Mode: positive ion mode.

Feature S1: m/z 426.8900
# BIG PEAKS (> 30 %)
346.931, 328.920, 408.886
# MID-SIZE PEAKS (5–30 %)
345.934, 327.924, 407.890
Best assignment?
Reads as inorganic or metal-containing ion. Confidence 0.80. RT 5.7 min.

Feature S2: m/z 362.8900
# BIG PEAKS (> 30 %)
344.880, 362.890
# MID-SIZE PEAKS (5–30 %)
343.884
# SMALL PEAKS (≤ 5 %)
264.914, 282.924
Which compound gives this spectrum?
Reads as inorganic or metal-containing ion. Confidence 0.80. RT 6.2 min.

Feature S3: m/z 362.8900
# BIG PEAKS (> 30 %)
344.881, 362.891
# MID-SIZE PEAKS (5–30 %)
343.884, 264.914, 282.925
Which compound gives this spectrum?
Reads as inorganic or metal-containing ion. Confidence 0.80. RT 5.7 min.

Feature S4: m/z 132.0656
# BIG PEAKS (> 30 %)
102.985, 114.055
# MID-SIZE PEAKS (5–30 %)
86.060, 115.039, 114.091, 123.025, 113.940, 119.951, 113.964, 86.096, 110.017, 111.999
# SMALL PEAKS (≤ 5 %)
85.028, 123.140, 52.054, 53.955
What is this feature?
C5H10NO3+; most likely C5H9NO3 as [M+H]+. No structure assigned. Confidence 0.93. RT 7.4 min.
Annotated peaks: 115.039: C5H7O3+ (loss of NH3); 114.055: C5H8NO2+ (loss of H2O); 86.060: C4H8NO+ (loss of CH2O2)

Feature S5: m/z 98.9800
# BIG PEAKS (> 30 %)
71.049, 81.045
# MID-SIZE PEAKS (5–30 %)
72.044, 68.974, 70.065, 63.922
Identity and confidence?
No formula scored well. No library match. RT 7.4 min.

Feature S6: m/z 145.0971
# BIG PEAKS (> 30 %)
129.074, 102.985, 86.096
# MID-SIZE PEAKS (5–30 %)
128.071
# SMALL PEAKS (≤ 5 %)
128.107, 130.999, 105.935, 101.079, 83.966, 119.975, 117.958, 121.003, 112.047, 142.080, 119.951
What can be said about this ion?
C6H13N2O2+; most likely C6H12N2O2 as [M+H]+. No structure assigned. Much of the strong signal is not assigned to this ion. RT 7.3 min.

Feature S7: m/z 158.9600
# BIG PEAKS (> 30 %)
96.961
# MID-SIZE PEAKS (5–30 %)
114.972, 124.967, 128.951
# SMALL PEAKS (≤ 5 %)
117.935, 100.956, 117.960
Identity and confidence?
Reads as inorganic or metal-containing ion. Confidence 0.80. RT 4.5 min.

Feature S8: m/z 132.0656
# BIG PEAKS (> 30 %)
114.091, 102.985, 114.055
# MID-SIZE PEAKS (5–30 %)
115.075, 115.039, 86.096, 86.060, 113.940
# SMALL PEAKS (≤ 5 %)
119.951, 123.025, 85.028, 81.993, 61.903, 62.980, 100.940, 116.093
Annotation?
C5H10NO3+; most likely C5H9NO3 as [M+H]+. No structure assigned. Much of the strong signal is not assigned to this ion. RT 6.9 min.

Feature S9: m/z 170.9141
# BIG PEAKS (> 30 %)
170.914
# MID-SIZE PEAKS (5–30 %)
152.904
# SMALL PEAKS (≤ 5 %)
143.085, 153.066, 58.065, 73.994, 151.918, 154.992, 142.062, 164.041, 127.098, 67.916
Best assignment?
Best ion formula, uncertain: C2H3Cl3NaO+. Confidence 0.65. RT 6.0 min.
Possible structures for C2H3Cl3O [M+Na]+ (probability): 2,2,2-Trichloroethanol, OCC(Cl)(Cl)Cl (0.49); something else (0.51)

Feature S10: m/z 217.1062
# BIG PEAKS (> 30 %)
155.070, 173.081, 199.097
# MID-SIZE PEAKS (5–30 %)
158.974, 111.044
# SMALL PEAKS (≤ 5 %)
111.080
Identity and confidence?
Best ion formula, uncertain: C10H17O5+. The call may need more than this one scan. Confidence 0.76. RT 4.4 min.
Annotated peaks: 199.097: C10H15O4+ (loss of H2O); 173.081: C8H13O4+ (loss of C2H4O); 155.070: C8H11O3+ (loss of C2H6O2); 111.044: C6H7O2+
Possible structures (probability): bis(2-hydroxyethyl) hexanedioate, O=C(CCCCC(=O)OCCO)OCCO as [M+H-H2O]+ (0.10); Lactone G (AA-DEG), O=C1CCCCC(=O)OCCOCCO1 as [M+H]+ (0.10); 6-[2-(2-hydroxyethoxy)ethoxy]-6-oxohexanoic acid, O=C(O)CCCCC(=O)OCCOCCO as [M+H-H2O]+ (0.07); something else (0.73)

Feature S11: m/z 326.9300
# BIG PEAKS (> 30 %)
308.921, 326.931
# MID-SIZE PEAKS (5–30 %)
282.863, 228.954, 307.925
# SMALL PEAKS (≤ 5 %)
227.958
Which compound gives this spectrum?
Reads as inorganic or metal-containing ion. Confidence 0.80. RT 5.3 min.

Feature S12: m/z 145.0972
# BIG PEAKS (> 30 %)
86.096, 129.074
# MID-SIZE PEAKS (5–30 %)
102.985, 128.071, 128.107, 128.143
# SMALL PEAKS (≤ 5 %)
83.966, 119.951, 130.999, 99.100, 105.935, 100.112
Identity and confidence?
C6H13N2O2+; most likely C6H12N2O2 as [M+H]+. No structure assigned. Confidence 0.87. RT 6.8 min.
Annotated peaks: 128.071: C6H10NO2+ (loss of NH3); 86.096: C5H12N+ (loss of CHNO2)
Possible structures for C6H12N2O2 [M+H]+ (probability): Adipamide, NC(=O)CCCCC(N)=O (0.26); something else (0.74)

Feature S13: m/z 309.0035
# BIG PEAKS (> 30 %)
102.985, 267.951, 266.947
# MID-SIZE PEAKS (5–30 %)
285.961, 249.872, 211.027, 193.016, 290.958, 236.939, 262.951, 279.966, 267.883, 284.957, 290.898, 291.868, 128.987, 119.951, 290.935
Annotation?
Reads as inorganic or metal-containing ion. Confidence 0.80. RT 7.7 min.

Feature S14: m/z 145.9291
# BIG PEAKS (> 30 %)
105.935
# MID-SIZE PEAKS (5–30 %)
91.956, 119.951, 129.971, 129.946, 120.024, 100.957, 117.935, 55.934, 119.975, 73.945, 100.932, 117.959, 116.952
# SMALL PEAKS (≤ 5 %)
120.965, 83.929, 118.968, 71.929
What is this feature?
Reads as inorganic or metal-containing ion. Confidence 0.80. RT 4.3 min.

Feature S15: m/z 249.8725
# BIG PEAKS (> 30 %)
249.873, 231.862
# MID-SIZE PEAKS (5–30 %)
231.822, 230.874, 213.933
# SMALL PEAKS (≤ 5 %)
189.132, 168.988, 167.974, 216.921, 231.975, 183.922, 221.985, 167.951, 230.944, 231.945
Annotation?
Reads as inorganic or metal-containing ion. A better scan would help confirm this. Confidence 0.78. RT 6.6 min.

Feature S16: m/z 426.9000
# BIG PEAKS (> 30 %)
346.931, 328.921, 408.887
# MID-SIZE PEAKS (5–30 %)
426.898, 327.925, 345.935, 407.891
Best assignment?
Reads as inorganic or metal-containing ion. Confidence 0.80. RT 5.2 min.

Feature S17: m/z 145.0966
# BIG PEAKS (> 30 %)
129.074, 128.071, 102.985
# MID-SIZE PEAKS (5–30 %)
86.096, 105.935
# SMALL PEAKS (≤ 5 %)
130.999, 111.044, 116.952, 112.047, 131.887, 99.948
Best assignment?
C6H13N2O2+; most likely C6H12N2O2 as [M+H]+. No structure assigned. Much of the strong signal is not assigned to this ion. RT 7.8 min.

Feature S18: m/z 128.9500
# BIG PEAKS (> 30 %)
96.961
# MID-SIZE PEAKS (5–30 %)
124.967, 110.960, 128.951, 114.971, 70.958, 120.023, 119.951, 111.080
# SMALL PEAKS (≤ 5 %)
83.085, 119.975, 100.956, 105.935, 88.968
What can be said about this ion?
Reads as inorganic or metal-containing ion. Confidence 0.80. RT 4.3 min.

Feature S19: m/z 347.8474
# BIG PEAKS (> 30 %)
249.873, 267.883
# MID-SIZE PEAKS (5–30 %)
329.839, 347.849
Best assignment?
Reads as inorganic or metal-containing ion. Confidence 0.80. RT 4.8 min.

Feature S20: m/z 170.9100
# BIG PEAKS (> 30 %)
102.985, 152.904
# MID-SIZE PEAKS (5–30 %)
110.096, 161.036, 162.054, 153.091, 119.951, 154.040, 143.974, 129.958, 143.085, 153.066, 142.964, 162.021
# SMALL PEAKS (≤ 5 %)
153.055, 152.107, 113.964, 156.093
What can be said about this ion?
Reads as inorganic or metal-containing ion. A better scan would help confirm this. Confidence 0.78. RT 7.6 min.

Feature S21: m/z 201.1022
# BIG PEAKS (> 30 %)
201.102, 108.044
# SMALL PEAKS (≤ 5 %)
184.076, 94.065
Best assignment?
Tentatively 4,4`-Oxydianiline, Nc1ccc(Oc2ccc(N)cc2)cc1 or a related isomer (C12H12N2O, [M+H]+). Class: Benzene and substituted derivatives. Confidence 0.63. RT 7.9 min.
Annotated peaks: 201.102: C12H13N2O+ (precursor); 184.076: C12H10NO+ (loss of NH3); 108.044: C6H6NO+ (loss of C6H7N)
Possible structures for C12H12N2O [M+H]+ (probability): 4,4`-Oxydianiline, Nc1ccc(Oc2ccc(N)cc2)cc1 (0.30); something else (0.70)

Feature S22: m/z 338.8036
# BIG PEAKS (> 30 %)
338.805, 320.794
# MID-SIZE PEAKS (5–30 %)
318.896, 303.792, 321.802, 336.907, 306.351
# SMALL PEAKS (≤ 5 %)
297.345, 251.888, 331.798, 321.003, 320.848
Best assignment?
Reads as inorganic or metal-containing ion. Confidence 0.80. RT 4.8 min.

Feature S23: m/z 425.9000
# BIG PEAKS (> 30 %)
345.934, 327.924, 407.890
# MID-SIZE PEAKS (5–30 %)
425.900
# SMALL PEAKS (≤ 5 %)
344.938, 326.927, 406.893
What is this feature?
Reads as inorganic or metal-containing ion. Confidence 0.80. RT 5.7 min.

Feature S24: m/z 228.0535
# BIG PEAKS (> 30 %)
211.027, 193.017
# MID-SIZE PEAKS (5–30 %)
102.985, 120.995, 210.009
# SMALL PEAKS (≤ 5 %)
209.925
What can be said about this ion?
Best ion formula, uncertain: C6H14NO6S+. Confidence 0.69. RT 7.7 min.
Annotated peaks: 211.027: C6H11O6S+ (loss of NH3); 193.017: C6H9O5S+ (loss of H2O + NH3); 120.995: C3H5O3S+; 102.985: C3H3O2S+
Possible structures for C6H10O6S [M+NH4]+ (probability): 3-(2-carboxyethylsulfonyl)propanoic acid, O=C(O)CCS(=O)(=O)CCC(=O)O (0.13); O=C(O)C(O)CSCC(O)C(=O)O (0.03); something else (0.84)

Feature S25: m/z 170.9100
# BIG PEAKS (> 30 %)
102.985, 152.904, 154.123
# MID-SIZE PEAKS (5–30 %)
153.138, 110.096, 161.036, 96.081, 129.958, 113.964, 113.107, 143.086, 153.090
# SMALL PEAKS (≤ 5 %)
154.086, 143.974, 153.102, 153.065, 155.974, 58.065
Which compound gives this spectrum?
Reads as inorganic or metal-containing ion. A better scan would help confirm this. Confidence 0.78. RT 7.1 min.

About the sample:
Source given for the study: environmental samples
Mass spectrometer: LTQ Orbitrap Velos Pro
Time: day 0
Health: hydraulic fracturing impacted
Material: stream water
Microcosm type: abiotic
Treatment: DBNPA biocide
Setting: Laurel stream
Dataset: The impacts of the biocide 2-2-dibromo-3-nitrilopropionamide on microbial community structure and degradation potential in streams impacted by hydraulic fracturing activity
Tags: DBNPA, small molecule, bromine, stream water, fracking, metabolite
